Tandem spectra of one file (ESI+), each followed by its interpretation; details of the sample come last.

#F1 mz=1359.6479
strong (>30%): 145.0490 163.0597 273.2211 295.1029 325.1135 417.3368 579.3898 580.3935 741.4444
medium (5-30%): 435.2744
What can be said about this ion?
Formula: undetermined. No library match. Elutes at 272 s.

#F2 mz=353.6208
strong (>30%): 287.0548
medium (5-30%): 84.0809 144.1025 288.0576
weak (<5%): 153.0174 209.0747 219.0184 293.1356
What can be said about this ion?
Small ions: 144.1025 C7H14NO2+, 84.0809 C5H10N+. Formula: undetermined. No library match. Elutes at 232 s.

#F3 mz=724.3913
strong (>30%): 124.1115 [C8H14N+] 458.3271 [C28H44NO4+] 724.3903 [C37H58NO13+ (precursor)]
medium (5-30%): 96.0802 [C6H10N+] 125.1141 238.1440 [C13H20NO3+] 440.3155 [C28H42NO3+] 459.3289 460.3389 [C28H46NO4+] 476.3393 [C28H46NO5+]
Best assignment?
Best ion formula, uncertain: C37H58NO13+. Elutes at 267 s.

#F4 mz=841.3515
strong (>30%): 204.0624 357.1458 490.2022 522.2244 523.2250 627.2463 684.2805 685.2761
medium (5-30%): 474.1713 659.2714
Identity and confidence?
[M+H]+ of C41H52N4O15; a weak lead is COC(=O)C1C(=O)c2c([nH]c(Cc3[nH]c(C=O)c(C)c3CCOC3OC(CO)C(O)C(O)C3O)c2C)C1c1[nH]c(CC2NC(=O)C(C(O)CO)=C2C)c(C)c1CCC(=O)O or something close to it. Likely class: Tetrapyrroles and derivatives. A better scan would help confirm this. Elutes at 242 s.
Ranked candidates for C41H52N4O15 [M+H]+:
COC(=O)C1C(=O)c2c([nH]c(Cc3[nH]c(C=O)c(C)c3CCOC3OC(CO)C(O)C(O)C3O)c2C)C1c1[nH]c(CC2NC(=O)C(C(O)CO)=C2C)c(C)c1CCC(=O)O (63%)
not listed (37%)

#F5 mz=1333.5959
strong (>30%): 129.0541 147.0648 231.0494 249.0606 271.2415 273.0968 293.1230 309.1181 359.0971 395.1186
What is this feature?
Formula: undetermined. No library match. Elutes at 291 s.

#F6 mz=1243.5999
strong (>30%): 163.0599 [C6H11O5+] 289.2165 [C19H29O2+] 433.3319 [C27H45O4+] 595.3848
medium (5-30%): 145.0492 [C6H9O4+] 290.2201 325.1130 [C12H21O10+] 415.3211 [C27H43O3+] 451.2698 [C25H39O7+] 1243.6001 [C57H95O29+ (precursor)]
Which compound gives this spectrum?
[M+H]+ of C57H94O29; a weak lead is CC1CCC2(OC1)OC1CC3C4CCC5CC(OC6OC(CO)C(O)C(OC7OC(CO)C(OC8OC(CO)C(O)C(OC9OC(CO)C(O)C(O)C9O)C8OC8OC(CO)C(O)C(O)C8O)C(O)C7O)C6O)C(O)CC5(C)C4CCC3(C)C1C2C or something close to it. Likely class: Steroids and steroid derivatives. Elutes at 255 s.

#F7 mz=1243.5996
strong (>30%): 163.0597 [C6H11O5+] 289.2163 [C19H29O2+] 325.1129 [C12H21O10+] 433.3318 [C27H45O4+] 595.3848
medium (5-30%): 145.0490 [C6H9O4+] 290.2197 415.3211 [C27H43O3+] 451.2696 [C25H39O7+] 1243.5991 [C57H95O29+ (precursor)]
Best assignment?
[M+H]+ of C57H94O29; a weak lead is CC1CCC2(OC1)OC1CC3C4CCC5CC(OC6OC(CO)C(O)C(OC7OC(CO)C(OC8OC(CO)C(O)C(OC9OC(CO)C(O)C(O)C9O)C8OC8OC(CO)C(O)C(O)C8O)C(O)C7O)C6O)C(O)CC5(C)C4CCC3(C)C1C2C or something close to it. Likely class: Steroids and steroid derivatives. Elutes at 254 s.

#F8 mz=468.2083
strong (>30%): 84.0807 [C5H10N+] 144.1011 [C7H14NO2+] 450.1971 [C19H32NO11+] 468.2061 [C19H34NO12+ (precursor)]
medium (5-30%): 85.0276 [C4H5O2+] 145.1052 288.1463 306.1535 [C13H24NO7+] 432.1888 451.2025
Which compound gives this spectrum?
Best ion formula, uncertain: C19H34NO12+. Elutes at 292 s.

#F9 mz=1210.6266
strong (>30%): 468.2083 [C19H34NO12+] 1210.6249 [C57H96NO26+ (precursor)]
medium (5-30%): 84.0805 [C5H10N+] 129.0546 [C6H9O3+] 144.1018 [C7H14NO2+] 147.0647 [C6H11O4+] 306.1553 [C13H24NO7+] 450.1985 [C19H32NO11+] 466.1930 [C19H32NO12+] 469.2112
What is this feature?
Best ion formula, uncertain: C57H96NO26+. Elutes at 291 s.

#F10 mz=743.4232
strong (>30%): 85.0282 [C4H5O2+] 109.1008 [C8H13+] 129.0545 [C6H9O3+] 147.0652 [C6H11O4+] 161.1325 [C12H17+] 255.2122 271.2430 [C20H31+] 399.2885 [C26H39O3+] 417.2991 [C26H41O4+]
medium (5-30%): 147.1168 [C11H15+]
What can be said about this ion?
Likely formula C38H62O14 ([M+H]+, ion C38H63O14+). Likely class: Prenol lipids. Elutes at 290 s.

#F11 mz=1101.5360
strong (>30%): 129.0539 [C6H9O3+] 147.0647 [C6H11O4+] 163.0597 [C6H11O5+] 271.2421 [C20H31+] 309.1179 [C12H21O9+]
medium (5-30%): 85.0281 [C4H5O2+] 145.0490 [C6H9O4+] 255.0862 [C12H15O6+] 273.0972 [C12H17O7+] 325.1127 [C12H21O10+]
Best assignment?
[M+H]+ of C50H84O26; a weak lead is C=CC(C)(CCC=C(C)CCC=C(C)CCC=C(C)COC1OC(COC2OC(C)C(O)C(O)C2O)C(O)C(O)C1OC1OC(CO)C(O)C(O)C1O)OC1OC(CO)C(OC2OC(CO)C(O)C(O)C2O)C(O)C1O or something close to it. Likely class: Prenol lipids. Elutes at 286 s.
Ranked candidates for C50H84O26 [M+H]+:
C=CC(C)(CCC=C(C)CCC=C(C)CCC=C(C)COC1OC(COC2OC(C)C(O)C(O)C2O)C(O)C(O)C1OC1OC(CO)C(O)C(O)C1O)OC1OC(CO)C(O)C(O)C1OC1OC(CO)C(O)C(O)C1O (20%)
Capsianoside III, C=CC(C)(CCC=C(C)CCC=C(C)CCC=C(C)COC1OC(CO)C(O)C(O)C1OC1OC(COC2OC(C)C(O)C(O)C2O)C(O)C(O)C1O)OC1OC(CO)C(O)C(O)C1OC1OC(CO)C(O)C(O)C1O (17%)
C=CC(C)(CCC=C(C)CCC=C(C)CCC=C(C)COC1OC(COC2OC(C)C(O)C(O)C2O)C(O)C(O)C1OC1OC(CO)C(O)C(O)C1O)OC1OC(CO)C(OC2OC(CO)C(O)C(O)C2O)C(O)C1O (5%)
C=CC(C)(CCC=C(C)CCC=C(C)C(O)CC=C(C)COC1OC(COC2OC(C)C(O)C(O)C2O)C(OC2OC(C)C(O)C(O)C2O)C(O)C1O)OC1OC(CO)C(O)C(O)C1OC1OC(CO)C(O)C(O)C1O (4%)
not listed (54%)

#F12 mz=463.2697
strong (>30%): 107.0847 [C8H11+] 109.1016 [C8H13+] 119.0855 [C9H11+] 121.1007 [C9H13+] 133.1008 [C10H13+] 145.1011 [C11H13+] 159.1173 [C12H15+] 161.1328 [C12H17+] 189.1630 [C14H21+] 199.1478 [C15H19+]
Which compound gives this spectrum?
Best ion formula, uncertain: C26H39O7+. Elutes at 281 s.

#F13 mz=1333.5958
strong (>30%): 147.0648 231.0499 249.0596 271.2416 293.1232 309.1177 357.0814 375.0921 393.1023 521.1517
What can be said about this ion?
Formula: undetermined. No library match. Elutes at 293 s.

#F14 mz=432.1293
strong (>30%): 147.0440 [C9H7O2+]
medium (5-30%): 106.0275 [C6H4NO+] 119.0493 [C8H7O+] 123.0419 123.1163 [C9H15+] 124.0386 [C6H6NO2+] 137.0570 159.0650 [C7H11O4+] 216.1223 268.0828 [C12H14NO6+]
Best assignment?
Likely formula C21H21NO9 ([M+H]+, ion C21H22NO9+). A better scan would help confirm this. Elutes at 237 s.
Ranked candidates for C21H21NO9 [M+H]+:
O=C(C=Cc1ccc(O)cc1)OC1OC(COC(=O)c2cccnc2)C(O)C(O)C1O (in silico) (12%)
O=C(C=Cc1ccc(O)cc1)OCC1OC(OC(=O)c2cccnc2)C(O)C(O)C1O (in silico) (3%)
not listed (85%)

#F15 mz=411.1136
strong (>30%): 85.0282 [C4H5O2+] 97.0283 [C5H5O2+] 105.0182 [C3H5O4+] 127.0387 [C6H7O3+] 231.0516
medium (5-30%): 87.0081 [C3H3O3+] 109.0276 [C6H5O2+] 145.0491 [C6H9O4+] 159.0284 [C6H7O5+] 209.0771
Annotation?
Best ion formula, uncertain: C15H23O13+. Elutes at 296 s.
Ranked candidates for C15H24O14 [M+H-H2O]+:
O=C(O)CC(=O)OCC1OC(OC2C(CO)OC(O)C(O)C2O)C(O)C(O)C1O (in silico) (11%)
O=C(O)CC(=O)OCC1OC(OCC2OC(O)C(O)C(O)C2O)C(O)C(O)C1O (in silico) (6%)
not listed (83%)

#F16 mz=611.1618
strong (>30%): 146.0589 157.0969 245.1268 303.0487 [C15H11O7+] 330.1444 355.1702
medium (5-30%): 185.0903 261.1250 [C19H17O+] 286.1504 331.1500
What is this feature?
Best ion formula, uncertain: C27H31O16+. Likely class: Flavonoids. Elutes at 242 s.

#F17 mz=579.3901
strong (>30%): 273.2209 [C19H29O+]
medium (5-30%): 147.1172 [C11H15+] 161.1324 [C12H17+] 255.2101 [C19H27+] 271.2065 [C19H27O+] 274.2243 417.3360 [C27H45O3+] 418.3416 579.3898 [C33H55O8+ (precursor)]
weak (<5%): 162.1355
Identity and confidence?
[M+H]+ of C33H54O8; probably Timosaponin a1, CC1CCC2(OC1)OC1CC3C4CCC5CC(OC6OC(CO)C(O)C(O)C6O)CCC5(C)C4CCC3(C)C1C2C or a near isomer. Elutes at 274 s.
Ranked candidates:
Timosaponin a1, CC1CCC2(OC1)OC1CC3C4CCC5CC(OC6OC(CO)C(O)C(O)C6O)CCC5(C)C4CCC3(C)C1C2C as [M+H]+ (13%)
Asparagoside B, CC(CCC1(O)OC2CC3C4CCC5CC(O)CCC5(C)C4CCC3(C)C2C1C)COC1OC(CO)C(O)C(O)C1O as [M+H-H2O]+ (7%)
not listed (80%)

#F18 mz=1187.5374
strong (>30%): 105.0175 [C3H5O4+] 127.0384 [C6H7O3+] 129.0542 [C6H9O3+] 145.0490 [C6H9O4+] 147.0648 [C6H11O4+] 231.0496 [C9H11O7+] 249.0603 [C9H13O8+] 271.2421 [C20H31+] 309.1173 [C12H21O9+] 395.1196 [C15H23O12+]
Best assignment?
Best ion formula, uncertain: C53H87O29+. This ion alone may not settle the call. Elutes at 293 s.

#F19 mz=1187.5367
strong (>30%): 127.0384 [C6H7O3+] 129.0541 [C6H9O3+] 145.0490 [C6H9O4+] 147.0646 [C6H11O4+] 231.0494 [C9H11O7+] 249.0602 [C9H13O8+] 271.2424 [C20H31+] 309.1181 [C12H21O9+] 359.0966 [C15H19O10+] 395.1176 [C15H23O12+]
What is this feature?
Best ion formula, uncertain: C53H87O29+. This ion alone may not settle the call. Elutes at 292 s.

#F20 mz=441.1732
strong (>30%): 397.1831 [C18H30NaO8+] 441.1741 [C19H30NaO10+ (precursor)]
medium (5-30%): 193.1198 [C10H18NaO2+] 227.0504 [C8H12NaO6+] 237.1102 287.0392 [C11H11O9+] 289.0531 355.1731 356.1781 398.1844
Identity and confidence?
Likely formula C19H30O10 ([M+Na]+, ion C19H30NaO10+). Elutes at 260 s.

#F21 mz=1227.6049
strong (>30%): 145.0491 [C6H9O4+] 163.0597 [C6H11O5+] 255.2109 [C19H27+] 273.2213 [C19H29O+] 325.1125 [C12H21O10+] 417.3366 [C27H45O3+] 435.2749 [C25H39O6+] 579.3900
medium (5-30%): 274.2245 418.3404
Which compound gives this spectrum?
[M+H-H2O]+ of C57H96O29; a weak lead is CC(CCC1(O)OC2CC3C4CCC5CC(OC6OC(CO)C(OC7OC(CO)C(O)C(OC8OC(CO)C(O)C(O)C8O)C7OC7OC(CO)C(O)C(O)C7O)C(O)C6O)CCC5(C)C4CCC3(C)C2C1C)COC1OC(CO)C(O)C(O)C1O or something close to it. Likely class: Steroids and steroid derivatives. Elutes at 273 s.

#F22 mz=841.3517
strong (>30%): 337.1192 464.2169 490.1970 522.2239 626.2689 647.2713 652.2506 653.2546 684.2752 809.3234 [C40H49N4O14+]
What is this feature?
[M+H]+ of C41H52N4O15; a weak lead is COC(=O)C1C(=O)c2c([nH]c(Cc3[nH]c(C=O)c(C)c3CCOC3OC(CO)C(O)C(O)C3O)c2C)C1c1[nH]c(CC2NC(=O)C(C(O)CO)=C2C)c(C)c1CCC(=O)O or something close to it. Likely class: Tetrapyrroles and derivatives. Elutes at 244 s.
Ranked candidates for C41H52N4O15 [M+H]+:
COC(=O)C1C(=O)c2c([nH]c(Cc3[nH]c(C=O)c(C)c3CCOC3OC(CO)C(O)C(O)C3O)c2C)C1c1[nH]c(CC2NC(=O)C(C(O)CO)=C2C)c(C)c1CCC(=O)O (69%)
not listed (31%)

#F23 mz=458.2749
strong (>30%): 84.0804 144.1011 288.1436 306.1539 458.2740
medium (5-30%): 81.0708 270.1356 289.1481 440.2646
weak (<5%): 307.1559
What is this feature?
Small ions: 84.0804 C5H10N+, 81.0708 C6H9+. Often a marker: 84.0804 (lysine or pipecolate immonium); isomers are possible. Formula: undetermined. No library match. Elutes at 240 s.

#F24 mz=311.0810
strong (>30%): 108.0438 [C6H6NO+] 156.0108 [C6H6NO2S+ (*S(=O)(=O)c1ccc(N)cc1)] 156.0764 [C6H10N3O2+ (*Nc1cc(OC)nc(OC)n1)]
medium (5-30%): 92.0492 [C6H6N+ (*c1ccc(N)cc1)] 154.0607 [C6H8N3O2+ (*Nc1cc(OC)nc(OC)n1)] 157.0798 173.0584 218.0222 [C6H8N3O4S+ (*S(=O)(=O)Nc1cc(OC)nc(OC)n1)] 245.1033 [C12H13N4O2+] 311.0810 [C12H15N4O4S+ (precursor)]
Identity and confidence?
Likely Sulfadimethoxine, COc1cc(NS(=O)(=O)c2ccc(N)cc2)nc(OC)n1 (C12H14N4O4S, [M+H]+). Likely class: Benzene and substituted derivatives. Elutes at 260 s.
Ranked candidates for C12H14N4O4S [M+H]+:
Sulfadimethoxine, COc1cc(NS(=O)(=O)c2ccc(N)cc2)nc(OC)n1 (79%)
sulphamoprine, COc1cc(OC)nc(NS(=O)(=O)c2ccc(N)cc2)n1 (9%)
Sulfadoxine, COc1ncnc(NS(=O)(=O)c2ccc(N)cc2)c1OC (5%)
not listed (7%)

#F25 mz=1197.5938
strong (>30%): 145.0491 [C6H9O4+] 163.0596 [C6H11O5+] 255.2102 [C19H27+] 273.2212 [C19H29O+] 417.3362 [C27H45O3+] 435.2751 [C25H39O6+] 579.3895 1197.5920 [C56H93O27+ (precursor)]
medium (5-30%): 295.1018 [C11H19O9+] 325.1125 [C12H21O10+]
What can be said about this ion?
[M+H]+ of C56H92O27; a weak lead is CC1CCC2(OC1)OC1CC3C4CCC5CC(OC6OC(CO)C(OC7OC(CO)C(O)C(OC8OC(CO)C(O)C(OC9OCC(O)C(O)C9O)C8O)C7OC7OC(CO)C(O)C(O)C7O)C(O)C6O)CCC5(C)C4CCC3(C)C1C2C or something close to it. Likely class: Steroids and steroid derivatives. Elutes at 276 s.

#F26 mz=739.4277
strong (>30%): 255.2105 [C19H27+] 435.2740 [C25H39O6+] 579.3909 [C33H55O8+]
medium (5-30%): 161.1321 [C12H17+] 253.1937 [C19H25+] 256.2144 273.2210 [C19H29O+] 436.2777 577.3769 580.3922
What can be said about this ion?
Best ion formula, uncertain: C39H63O13+. Likely class: Steroids and steroid derivatives. Elutes at 270 s.

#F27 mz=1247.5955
strong (>30%): 129.0544 [C6H9O3+] 147.0648 [C6H11O4+] 163.0593 [C6H11O5+] 271.2417 [C20H31+] 273.0964 [C12H17O7+] 293.1234 [C12H21O8+] 309.1180 [C12H21O9+]
medium (5-30%): 239.0917 [C12H15O5+] 275.1121 [C12H19O7+] 325.1127 [C12H21O10+]
Best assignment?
[M+H]+ of C56H94O30; a weak lead is C=CC(C)(CCC=C(C)CCC=C(C)CCC=C(C)COC1OC(COC2OC(C)C(O)C(O)C2O)C(OC2OC(C)C(OC3OC(CO)C(O)C(O)C3O)C(O)C2O)C(O)C1O)OC1OC(CO)C(O)C(O)C1OC1OC(CO)C(O)C(O)C1O or something close to it. Likely class: Prenol lipids. Elutes at 286 s.
Ranked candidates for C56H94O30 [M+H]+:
C=CC(C)(CCC=C(C)CCC=C(C)CCC=C(C)COC1OC(COC2OC(C)C(O)C(O)C2O)C(O)C(OC2OC(C)C(O)C(O)C2O)C1OC1OC(CO)C(O)C(O)C1O)OC1OC(CO)C(O)C(O)C1OC1OC(CO)C(O)C(O)C1O (30%)
C=CC(C)(CCC=C(C)CCC=C(C)CCC=C(C)COC1OC(COC2OC(C)C(O)C(O)C2O)C(OC2OC(C)C(OC3OC(CO)C(O)C(O)C3O)C(O)C2O)C(O)C1O)OC1OC(CO)C(O)C(O)C1OC1OC(CO)C(O)C(O)C1O (23%)
C=CC(C)(CCC=C(C)CCC=C(C)CCC=C(C)COC1OC(COC2OC(C)C(O)C(O)C2O)C(OC2OC(C)C(O)C(O)C2O)C(O)C1O)OC1OC(CO)C(OC2OC(CO)C(O)C(O)C2O)C(O)C1OC1OC(CO)C(O)C(O)C1O (6%)
not listed (41%)

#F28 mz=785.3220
strong (>30%): 519.2576 785.3206 [C35H54NaO18+ (precursor)]
medium (5-30%): 287.0366 289.0540 520.2614 521.2736 537.2681 741.3339 [C34H54NaO16+] 742.3331 783.3091
Best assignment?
Likely formula C35H54O18 ([M+Na]+, ion C35H54NaO18+). Likely class: Prenol lipids. Elutes at 261 s.

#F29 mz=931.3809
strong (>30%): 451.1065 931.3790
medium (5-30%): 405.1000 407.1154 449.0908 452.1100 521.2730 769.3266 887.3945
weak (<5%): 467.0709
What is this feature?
Best ion formula, uncertain: C41H64NaO22+. Elutes at 282 s.

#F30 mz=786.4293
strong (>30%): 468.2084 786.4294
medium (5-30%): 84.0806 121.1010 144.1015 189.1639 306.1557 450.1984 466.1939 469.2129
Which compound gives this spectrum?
Small ions: 121.1010 C9H13+, 84.0806 C5H10N+. Formula: undetermined. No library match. Elutes at 283 s.

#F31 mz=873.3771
strong (>30%): 255.2108 [C19H27+] 283.2058 [C20H27O+] 445.2594 446.2896
medium (5-30%): 127.0391 [C6H7O3+] 161.1313 [C12H17+] 189.1636 [C14H21+] 284.2092 301.2165 [C20H29O2+] 447.2927
What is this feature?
Best ion formula, uncertain: C41H61O20+. Elutes at 282 s.

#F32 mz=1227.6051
strong (>30%): 145.0490 [C6H9O4+] 163.0598 [C6H11O5+] 255.2114 [C19H27+] 273.2212 [C19H29O+] 325.1122 [C12H21O10+] 417.3367 [C27H45O3+] 435.2754 [C25H39O6+] 579.3876
medium (5-30%): 418.3395 741.4467
What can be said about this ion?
[M+H-H2O]+ of C57H96O29; a weak lead is CC(CCC1(O)OC2CC3C4CCC5CC(OC6OC(CO)C(OC7OC(CO)C(O)C(OC8OC(CO)C(O)C(O)C8O)C7OC7OC(CO)C(O)C(O)C7O)C(O)C6O)CCC5(C)C4CCC3(C)C2C1C)COC1OC(CO)C(O)C(O)C1O or something close to it. Likely class: Steroids and steroid derivatives. Elutes at 275 s.

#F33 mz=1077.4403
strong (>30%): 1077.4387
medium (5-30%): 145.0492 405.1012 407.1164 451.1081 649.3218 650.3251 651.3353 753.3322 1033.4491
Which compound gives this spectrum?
Losses from the precursor: CO2 to 1033.4491, C12H20O10 to 753.3322. Formula: undetermined. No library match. Elutes at 295 s.

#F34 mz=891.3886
strong (>30%): 189.1630 [C14H21+] 255.2107 [C19H27+] 283.2057 [C20H27O+] 445.2591
medium (5-30%): 145.0488 [C6H9O4+] 161.1322 [C12H17+] 284.2087 301.2164 [C20H29O2+] 446.2624 463.2698 [C26H39O7+]
What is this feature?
[M+H]+ of C41H62O21; a weak lead is C=C1CC23CCC4C(C)(C(=O)OC5OC(COC(=O)CC(=O)O)C(O)C(O)C5O)CCCC4(C)C2CCC1(OC1OC(CO)C(O)C(O)C1OC1OC(CO)C(O)C(O)C1O)C3 or something close to it. Likely class: Prenol lipids. Elutes at 283 s.
Ranked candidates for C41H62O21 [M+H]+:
C=C1CC23CCC4C(C)(C(=O)OC5OC(COC(=O)CC(=O)O)C(O)C(O)C5O)CCCC4(C)C2CCC1(OC1OC(CO)C(O)C(O)C1OC1OC(CO)C(O)C(O)C1O)C3 (18%)
C=C1CC23CCC4C(C)(C(=O)OC5OC(CO)C(O)C(O)C5O)CCCC4(C)C2CCC1(OC1OC(CO)C(O)C(O)C1OC1OC(COC(=O)CC(=O)O)C(O)C(O)C1O)C3 (8%)
not listed (74%)

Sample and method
Study organism: Homo sapiens
Mass spectrometer: maXis
Study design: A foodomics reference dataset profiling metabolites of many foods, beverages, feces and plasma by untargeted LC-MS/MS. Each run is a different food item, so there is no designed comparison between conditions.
Sample: method: C18 RP-UHPLC, positive polarity, Bruker maXis Impact; extract: ethanol; material: chili.pepper
Data set: CIAO C18-LC-MS/MS Positive Polarity
